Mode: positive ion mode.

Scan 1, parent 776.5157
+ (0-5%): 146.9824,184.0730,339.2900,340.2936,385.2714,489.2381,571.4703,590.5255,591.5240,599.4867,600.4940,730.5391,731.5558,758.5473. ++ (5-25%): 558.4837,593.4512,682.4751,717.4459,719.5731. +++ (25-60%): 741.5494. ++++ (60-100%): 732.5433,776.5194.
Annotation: Best ion formula, uncertain: C44H75NO8P+. This scan alone may not settle the call. Elutes at 336 s.

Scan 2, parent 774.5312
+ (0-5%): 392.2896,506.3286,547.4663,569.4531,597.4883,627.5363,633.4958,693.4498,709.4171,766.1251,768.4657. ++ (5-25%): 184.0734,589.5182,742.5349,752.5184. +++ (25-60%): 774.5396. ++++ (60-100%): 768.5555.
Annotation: Best ion formula, uncertain: C41H77NO10P+. This scan alone may not settle the call. Much of the strong signal is not assigned to this ion. Elutes at 339 s.

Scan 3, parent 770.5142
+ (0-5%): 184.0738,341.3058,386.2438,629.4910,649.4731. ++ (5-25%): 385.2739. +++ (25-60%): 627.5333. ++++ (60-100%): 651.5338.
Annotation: Best ion formula, uncertain: C45H73NO7P+. This scan alone may not settle the call. Estimated probability 0.69. Elutes at 348 s.
Peak assignments: 627.5333: C41H71O4+ (loss of C4H2NO3P) | 651.5338: C43H71O4+ (loss of C2H2NO3P)

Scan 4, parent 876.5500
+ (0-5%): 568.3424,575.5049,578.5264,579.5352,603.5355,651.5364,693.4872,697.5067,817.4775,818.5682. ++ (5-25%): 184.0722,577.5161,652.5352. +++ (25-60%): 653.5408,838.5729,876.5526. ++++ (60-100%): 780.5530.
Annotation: Best ion formula, uncertain: C50H80NNaO8P+. Estimated probability 0.64. Elutes at 344 s.
Peak assignments: 184.0722: C9H12O4+• | 876.5526: C50H80NNaO8P+ (precursor)

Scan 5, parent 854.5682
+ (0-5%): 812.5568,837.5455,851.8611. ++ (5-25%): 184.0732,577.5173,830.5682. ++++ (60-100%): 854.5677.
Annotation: Best ion formula, uncertain: C50H81NO8P+. This scan alone may not settle the call. Estimated probability 0.70. Elutes at 337 s.
Peak assignments: 184.0732: C5H15NO4P+ | 577.5173: C37H69O4+ | 812.5568: C48H79NO7P+ (loss of C2H2O) | 837.5455: C50H78O8P+ (loss of NH3) | 854.5677: C50H81NO8P+ (precursor)

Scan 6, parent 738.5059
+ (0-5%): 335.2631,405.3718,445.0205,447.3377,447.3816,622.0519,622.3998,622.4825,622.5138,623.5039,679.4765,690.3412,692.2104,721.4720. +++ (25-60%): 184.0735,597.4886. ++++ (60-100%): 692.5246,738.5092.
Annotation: Best ion formula, uncertain: C41H73NO8P+. Elutes at 338 s.

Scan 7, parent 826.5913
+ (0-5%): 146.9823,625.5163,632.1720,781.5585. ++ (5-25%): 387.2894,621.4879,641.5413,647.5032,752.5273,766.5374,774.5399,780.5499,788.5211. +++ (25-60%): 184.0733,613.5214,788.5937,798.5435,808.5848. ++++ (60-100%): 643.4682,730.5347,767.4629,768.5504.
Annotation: A weak lead: PC 38:4;O, C46H84NO9P, [M+H]+. Estimated probability 0.61. Elutes at 339 s.
Peak assignments: 184.0733: C5H15NO4P+ | 387.2894: C25H39O3+ | 613.5214: C40H69O4+ | 621.4879: C34H70O7P+ | 643.4682: C36H68O7P+ (loss of C10H17NO2) | 730.5347: C40H77NO8P+ (loss of C6H8O) | 752.5273: C42H75NO8P+ (loss of C4H10O) | 766.5374: C43H77NO8P+ (loss of C3H8O) | 768.5504: C43H79NO8P+ (loss of C3H6O) | 774.5399: C45H77NO7P+ (loss of CH8O2) | 780.5499: C44H79NO8P+ (loss of C2H6O) | 808.5848: C46H83NO8P+ (loss of H2O)

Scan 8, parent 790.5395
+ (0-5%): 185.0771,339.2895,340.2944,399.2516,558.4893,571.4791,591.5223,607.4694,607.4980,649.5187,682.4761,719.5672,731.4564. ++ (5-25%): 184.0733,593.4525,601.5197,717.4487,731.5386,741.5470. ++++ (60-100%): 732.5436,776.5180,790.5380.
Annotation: Best ion formula, uncertain: C45H77NO8P+. This scan alone may not settle the call. Elutes at 336 s.

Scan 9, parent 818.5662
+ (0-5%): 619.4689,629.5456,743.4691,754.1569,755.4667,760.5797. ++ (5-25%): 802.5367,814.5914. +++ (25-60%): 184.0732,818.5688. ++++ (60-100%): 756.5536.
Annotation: Best ion formula, uncertain: C47H81NO8P+. This scan alone may not settle the call. Elutes at 343 s.

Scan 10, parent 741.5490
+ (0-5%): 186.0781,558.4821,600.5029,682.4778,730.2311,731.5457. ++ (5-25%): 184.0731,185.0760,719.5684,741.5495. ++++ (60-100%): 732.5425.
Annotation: Best ion formula, uncertain: C39H79N2NaO7P+. This scan alone may not settle the call. Much of the strong signal is not assigned to this ion. Elutes at 336 s.

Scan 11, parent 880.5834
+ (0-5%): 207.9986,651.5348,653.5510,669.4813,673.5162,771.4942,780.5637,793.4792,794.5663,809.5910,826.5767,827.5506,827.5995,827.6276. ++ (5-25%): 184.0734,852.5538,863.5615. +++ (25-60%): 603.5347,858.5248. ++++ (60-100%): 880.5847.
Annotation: Mass differences fit NH3 to 863.5615, C2H4 to 852.5538. Elutes at 349 s.

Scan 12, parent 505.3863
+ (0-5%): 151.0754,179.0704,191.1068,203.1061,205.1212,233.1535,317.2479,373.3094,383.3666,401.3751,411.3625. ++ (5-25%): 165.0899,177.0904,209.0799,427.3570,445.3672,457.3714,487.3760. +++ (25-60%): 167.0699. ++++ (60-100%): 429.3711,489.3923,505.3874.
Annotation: Best ion formula, uncertain: C31H53O5+. Estimated probability 0.57. Elutes at 341 s.
Peak assignments: 151.0754: C9H11O2+ | 167.0699: C9H11O3+ | 177.0904: C11H13O2+ | 179.0704: C10H11O3+ | 209.0799: C11H13O4+ | 427.3570: C29H47O2+ (loss of C2H6O3) | 429.3711: C29H49O2+ (loss of C2H4O3) | 445.3672: C29H49O3+ (loss of C2H4O2) | 487.3760: C31H51O4+ (loss of H2O) | 505.3874: C31H53O5+ (precursor)

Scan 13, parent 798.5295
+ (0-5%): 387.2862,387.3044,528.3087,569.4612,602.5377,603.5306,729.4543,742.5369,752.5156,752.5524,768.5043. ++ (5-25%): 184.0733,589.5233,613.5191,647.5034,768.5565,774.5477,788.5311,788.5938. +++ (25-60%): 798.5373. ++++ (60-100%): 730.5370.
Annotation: Likely formula C43H76NO10P ([M+H]+, ion C43H77NO10P+). Likely class: Glycerophospholipids. This scan alone may not settle the call. Estimated probability 0.83. Elutes at 339 s.
Peak assignments: 184.0733: C5H15NO4P+ | 613.5191: C40H69O4+ (loss of C3H8NO6P) | 647.5034: C36H72O7P+ (loss of C7H5NO3) | 798.5373: C43H77NO10P+ (precursor)

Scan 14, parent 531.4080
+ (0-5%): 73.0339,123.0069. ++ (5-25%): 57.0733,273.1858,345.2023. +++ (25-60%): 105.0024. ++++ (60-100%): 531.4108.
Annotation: Best ion formula, uncertain: C30H59O5S+. This scan alone may not settle the call. Elutes at 345 s.

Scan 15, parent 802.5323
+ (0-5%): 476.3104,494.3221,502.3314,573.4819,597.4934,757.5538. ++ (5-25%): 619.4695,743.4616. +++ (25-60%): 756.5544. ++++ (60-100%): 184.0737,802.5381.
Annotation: Probably PC 38:8, C46H76NO8P, as [M+H]+. This scan alone may not settle the call. Estimated probability 0.71. Elutes at 343 s.
Peak assignments: 184.0737: C5H15NO4P+ | 743.4616: C43H68O8P+ (loss of C3H9N) | 802.5381: C46H77NO8P+ (precursor)

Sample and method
Source: Rattus norvegicus
Preparation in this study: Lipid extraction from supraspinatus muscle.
Material: supraspinatus muscle
Setting: right shoulder
Health: rotator cuff tear
Time: 60 days after surgery
Data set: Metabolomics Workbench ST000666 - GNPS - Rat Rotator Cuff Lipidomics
Keywords: Metabolomics Workbench, ST000666, MS analysis
